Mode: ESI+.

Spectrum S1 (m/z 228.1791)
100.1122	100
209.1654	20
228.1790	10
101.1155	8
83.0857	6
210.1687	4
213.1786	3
[M+H]+ of C12H22N2O2; best candidate, uncertain: 1,8-diazacyclotetradecane-2,7-dione, O=C1CCCCC(=O)NCCCCCCN1. The selected precursor is its M+1 isotope peak. It comes off at 27.3 min. CE 53.

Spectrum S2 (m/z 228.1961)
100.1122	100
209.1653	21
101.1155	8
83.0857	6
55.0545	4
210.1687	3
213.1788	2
Ion formula probably C13H26NO2+. The call may need more than this one scan. The spectrum may be mixed. It comes off at 27.3 min. CE 53.
Ranked candidates for C13H25NO2 [M+H]+: 13-aminotridec-8-enoic acid, NCCCCC=CCCCCCCC(=O)O 46%; not listed 54%
Peaks: 83.0857 C6H11+; 100.1122 C6H14N+

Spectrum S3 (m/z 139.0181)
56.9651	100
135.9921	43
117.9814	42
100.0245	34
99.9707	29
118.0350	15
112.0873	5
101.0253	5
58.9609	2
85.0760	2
Likely calcium adduct ion: CaC4H7N2O+. A better scan would help confirm this. It comes off at 26.8 min. CE 53.

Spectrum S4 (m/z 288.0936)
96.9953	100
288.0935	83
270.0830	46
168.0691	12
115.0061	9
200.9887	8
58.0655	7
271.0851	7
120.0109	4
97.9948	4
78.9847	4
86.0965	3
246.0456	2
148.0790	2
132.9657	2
Ion formula probably C9H22NO5S2+. It comes off at 26.9 min. CE 53.
Peaks: 58.0655 C3H8N+; 96.9953 CH5O3S+; 120.0109 C3H6NO2S+; 168.0691 C5H14NO3S+; 200.9887 C4H9O5S2+ (loss of C5H13N); 270.0830 C9H20NO4S2+ (loss of H2O); 288.0935 precursor

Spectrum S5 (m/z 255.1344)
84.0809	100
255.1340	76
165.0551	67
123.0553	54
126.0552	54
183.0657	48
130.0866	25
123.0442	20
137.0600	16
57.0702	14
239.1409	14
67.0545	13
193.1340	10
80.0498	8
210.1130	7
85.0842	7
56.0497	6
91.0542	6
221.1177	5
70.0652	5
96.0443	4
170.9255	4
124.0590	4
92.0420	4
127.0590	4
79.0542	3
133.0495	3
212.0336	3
Ion C12H19N2O4+, likely [M]+ of C12H19N2O4; structure open. It comes off at 27.0 min. CE 53.
Ranked candidates: Pyridosine, Cc1cc(=O)c(O)cn1CCCCC(N)C(=O)O as [M+H]+ 11%; NC(CCCC[n+]1cc(O)cc(CO)c1)C(=O)O as [M]+ 4%; not listed 85%
Peaks: 56.0497 C3H6N+; 57.0702 C4H9+; 67.0545 C5H7+; 70.0652 C4H8N+; 80.0498 C5H6N+; 84.0809 C5H10N+; 91.0542 C7H7+; 96.0443 C5H6NO+; 123.0442 C7H7O2+; 123.0553 C6H7N2O+; 126.0552 C6H8NO2+; 130.0866 C6H12NO2+; 137.0600 C8H9O2+; 165.0551 C9H9O3+ (loss of C3H10N2O); 183.0657 C9H11O4+ (loss of C3H8N2); 193.1340 C11H17N2O+ (loss of CH2O3); 210.1130 C11H16NO3+ (loss of CH3NO); 255.1340 precursor

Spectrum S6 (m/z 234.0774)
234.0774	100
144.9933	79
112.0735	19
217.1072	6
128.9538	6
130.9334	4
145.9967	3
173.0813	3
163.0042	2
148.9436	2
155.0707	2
[M+Na]+ of C7H17NO4S; best candidate, uncertain: C[N+](C)(CCO)CCCS(=O)(=O)[O-]. Likely class: Organic sulfonic acids and derivatives. It comes off at 26.8 min. CE 53.
Ranked candidates for C7H17NO4S [M+Na]+: C[N+](C)(CCO)CCCS(=O)(=O)[O-] 58%; not listed 42%
Peaks: 112.0735 C4H11NNaO+; 144.9933 C3H6NaO3S+ (loss of C4H11NO); 234.0774 precursor

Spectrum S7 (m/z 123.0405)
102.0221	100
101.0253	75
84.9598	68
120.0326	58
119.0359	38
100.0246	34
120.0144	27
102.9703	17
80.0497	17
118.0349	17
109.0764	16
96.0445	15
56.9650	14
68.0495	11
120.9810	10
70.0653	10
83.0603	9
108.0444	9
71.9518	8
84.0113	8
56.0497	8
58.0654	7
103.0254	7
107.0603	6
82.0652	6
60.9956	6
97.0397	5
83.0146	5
Likely magnesium adduct ion: MgC4H7N2O+. A better scan would help confirm this. It comes off at 26.9 min. CE 53.

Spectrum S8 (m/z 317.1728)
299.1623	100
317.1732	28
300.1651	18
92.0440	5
Ion formula probably C17H26NaO4+. It comes off at 27.1 min. CE 53.
Peaks: 299.1623 C17H24NaO3+ (loss of H2O); 317.1732 precursor

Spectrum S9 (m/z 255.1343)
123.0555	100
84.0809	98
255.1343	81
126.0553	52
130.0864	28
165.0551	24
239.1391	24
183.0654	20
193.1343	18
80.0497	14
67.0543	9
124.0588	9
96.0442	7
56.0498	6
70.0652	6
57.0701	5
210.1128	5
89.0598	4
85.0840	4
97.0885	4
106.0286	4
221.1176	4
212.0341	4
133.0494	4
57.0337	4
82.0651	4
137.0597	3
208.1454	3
Ion C12H19N2O4+, likely [M]+ of C12H19N2O4; structure open. It comes off at 26.8 min. CE 53.
Ranked candidates: Pyridosine, Cc1cc(=O)c(O)cn1CCCCC(N)C(=O)O as [M+H]+ 11%; NC(CCCC[n+]1cc(O)cc(CO)c1)C(=O)O as [M]+ 4%; not listed 85%
Peaks: 56.0498 C3H6N+; 57.0701 C4H9+; 67.0543 C5H7+; 70.0652 C4H8N+; 80.0497 C5H6N+; 84.0809 C5H10N+; 89.0598 C4H9O2+; 96.0442 C5H6NO+; 123.0555 C6H7N2O+; 126.0553 C6H8NO2+; 130.0864 C6H12NO2+; 165.0551 C9H9O3+ (loss of C3H10N2O); 183.0654 C9H11O4+ (loss of C3H8N2); 193.1343 C11H17N2O+ (loss of CH2O3); 210.1128 C11H16NO3+ (loss of CH3NO); 255.1343 precursor

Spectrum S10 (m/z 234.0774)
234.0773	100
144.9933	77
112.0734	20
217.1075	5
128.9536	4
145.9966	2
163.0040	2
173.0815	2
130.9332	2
[M+Na]+ of C7H17NO4S; best candidate, uncertain: C[N+](C)(CCO)CCCS(=O)(=O)[O-]. Likely class: Organic sulfonic acids and derivatives. It comes off at 27.0 min. CE 53.
Ranked candidates for C7H17NO4S [M+Na]+: C[N+](C)(CCO)CCCS(=O)(=O)[O-] 58%; not listed 42%
Peaks: 112.0734 C4H11NNaO+; 144.9933 C3H6NaO3S+ (loss of C4H11NO); 234.0773 precursor

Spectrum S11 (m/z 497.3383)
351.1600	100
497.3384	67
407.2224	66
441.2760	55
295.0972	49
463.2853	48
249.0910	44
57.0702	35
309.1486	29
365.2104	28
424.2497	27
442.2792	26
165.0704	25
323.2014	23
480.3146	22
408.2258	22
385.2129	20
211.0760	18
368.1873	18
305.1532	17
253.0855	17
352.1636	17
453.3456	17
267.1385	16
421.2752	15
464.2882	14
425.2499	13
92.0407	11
Losses from the precursor: C4H8 to 441.2760. Candidate ion formulas, none certain: C30H45N2O4+ (51% of fragment height). The first would be C30H44N2O4 as [M+H]+. Assuming C30H45N2O4+: fragment formulas: 441.2760 C26H37N2O4+, 424.2497 C26H34NO4+, 421.2752 C28H37O3+, 385.2129 C22H29N2O4+, 368.1873 C22H26NO4+, 323.2014 C22H27O2+, 309.1486 C20H21O3+, 267.1385 C18H19O2+, 253.0855 C16H13O3+, 249.0910 C17H13O2+, 211.0760 C14H11O2+, 165.0704 C13H9+, 57.0702 C4H9+. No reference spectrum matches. It comes off at 27.3 min. CE 53.

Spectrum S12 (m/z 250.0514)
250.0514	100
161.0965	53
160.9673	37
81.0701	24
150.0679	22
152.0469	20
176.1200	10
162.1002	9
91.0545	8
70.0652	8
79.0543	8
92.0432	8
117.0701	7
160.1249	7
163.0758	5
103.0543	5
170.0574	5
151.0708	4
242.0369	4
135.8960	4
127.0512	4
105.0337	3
Fragments with one fitting formula: 103.0543 C8H7+, 79.0543 C6H7+, 70.0652 C4H8N+. No confident formula. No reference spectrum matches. It comes off at 26.8 min. CE 53.

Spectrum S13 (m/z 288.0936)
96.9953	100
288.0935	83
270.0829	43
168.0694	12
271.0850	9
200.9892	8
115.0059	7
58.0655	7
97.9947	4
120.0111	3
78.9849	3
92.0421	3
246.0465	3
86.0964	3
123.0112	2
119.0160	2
Ion formula probably C9H22NO5S2+. It comes off at 27.2 min. CE 53.
Peaks: 58.0655 C3H8N+; 96.9953 CH5O3S+; 168.0694 C5H14NO3S+; 200.9892 C4H9O5S2+ (loss of C5H13N); 270.0829 C9H20NO4S2+ (loss of H2O); 288.0935 precursor

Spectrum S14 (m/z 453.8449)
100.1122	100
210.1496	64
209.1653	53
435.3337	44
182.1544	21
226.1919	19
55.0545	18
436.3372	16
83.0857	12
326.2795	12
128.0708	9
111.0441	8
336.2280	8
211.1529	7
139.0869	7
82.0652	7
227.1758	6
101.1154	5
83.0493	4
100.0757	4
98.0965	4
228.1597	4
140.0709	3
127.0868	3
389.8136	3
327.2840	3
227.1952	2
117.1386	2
Fragments with one fitting formula: 139.0869 C7H11N2O+, 128.0708 C6H10NO2+, 111.0441 C6H7O2+, 100.1122 C6H14N+, 83.0857 C6H11+, 82.0652 C5H8N+, 55.0545 C4H7+. No confident formula. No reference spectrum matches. The spectrum may be mixed. It comes off at 27.3 min. CE 53.

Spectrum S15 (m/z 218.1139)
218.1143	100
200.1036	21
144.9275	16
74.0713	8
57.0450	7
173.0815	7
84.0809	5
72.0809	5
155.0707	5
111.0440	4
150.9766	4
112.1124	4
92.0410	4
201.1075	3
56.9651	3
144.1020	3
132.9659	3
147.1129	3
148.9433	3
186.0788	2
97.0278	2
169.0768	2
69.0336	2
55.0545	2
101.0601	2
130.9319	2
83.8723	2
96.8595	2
Ion formula probably C8H16N3O4+. It comes off at 26.9 min. CE 53.
Peaks: 55.0545 C4H7+; 57.0450 C2H5N2+; 69.0336 C4H5O+; 72.0809 C4H10N+; 84.0809 C5H10N+; 97.0278 C5H5O2+; 101.0601 C5H9O2+; 111.0440 C6H7O2+; 112.1124 C7H14N+; 144.1020 C7H14NO2+ (loss of CH2N2O2); 147.1129 C6H15N2O2+ (loss of C2HNO2); 200.1036 C8H14N3O3+ (loss of H2O); 218.1143 precursor

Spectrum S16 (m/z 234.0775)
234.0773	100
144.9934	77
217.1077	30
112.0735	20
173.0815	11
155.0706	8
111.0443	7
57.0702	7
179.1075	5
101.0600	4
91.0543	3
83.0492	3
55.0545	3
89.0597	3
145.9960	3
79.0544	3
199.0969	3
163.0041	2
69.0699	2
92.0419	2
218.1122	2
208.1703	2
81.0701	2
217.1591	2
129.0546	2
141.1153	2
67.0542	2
[M+Na]+ of C7H17NO4S; best candidate, uncertain: C[N+](C)(CCO)CCCS(=O)(=O)[O-]. Likely class: Organic sulfonic acids and derivatives. It comes off at 27.3 min. CE 53.
Ranked candidates for C7H17NO4S [M+Na]+: C[N+](C)(CCO)CCCS(=O)(=O)[O-] 56%; not listed 44%
Peaks: 57.0702 C4H9+; 83.0492 C5H7O+; 91.0543 C7H7+; 101.0600 C5H9O2+; 111.0443 C6H7O2+; 112.0735 C4H11NNaO+; 144.9934 C3H6NaO3S+ (loss of C4H11NO); 234.0773 precursor

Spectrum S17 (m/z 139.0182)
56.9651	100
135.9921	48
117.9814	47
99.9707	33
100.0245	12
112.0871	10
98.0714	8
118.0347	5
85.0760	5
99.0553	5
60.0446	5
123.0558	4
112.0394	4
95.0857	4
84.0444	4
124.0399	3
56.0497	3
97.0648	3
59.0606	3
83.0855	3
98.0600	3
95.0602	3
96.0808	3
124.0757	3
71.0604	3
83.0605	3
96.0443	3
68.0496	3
Likely calcium adduct ion: CaC4H7N2O+. A better scan would help confirm this. It comes off at 27.2 min. CE 53.

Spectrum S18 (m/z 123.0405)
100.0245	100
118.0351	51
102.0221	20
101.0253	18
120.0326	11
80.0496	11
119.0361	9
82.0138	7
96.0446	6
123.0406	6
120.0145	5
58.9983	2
Likely magnesium adduct ion: MgC4H7N2O+. It comes off at 26.8 min. CE 53.

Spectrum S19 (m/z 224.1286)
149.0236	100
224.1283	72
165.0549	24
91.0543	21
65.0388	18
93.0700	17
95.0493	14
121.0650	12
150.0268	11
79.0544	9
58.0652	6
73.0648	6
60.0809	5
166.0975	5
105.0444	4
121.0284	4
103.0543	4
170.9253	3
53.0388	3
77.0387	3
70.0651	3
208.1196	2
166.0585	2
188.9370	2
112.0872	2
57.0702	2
The ion is C12H18NO3+. It comes off at 27.0 min. CE 53.

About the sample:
Organism listed for the study: Mus musculus
Instrument: Thermo Q Exactive Orbitrap
Sample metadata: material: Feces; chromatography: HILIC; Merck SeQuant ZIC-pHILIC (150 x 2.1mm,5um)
Dataset: Human to mouse microbiota transfer model demonstrates disease-modifying effects of the short-chain fatty acid biotherapy modified microbiota
Repository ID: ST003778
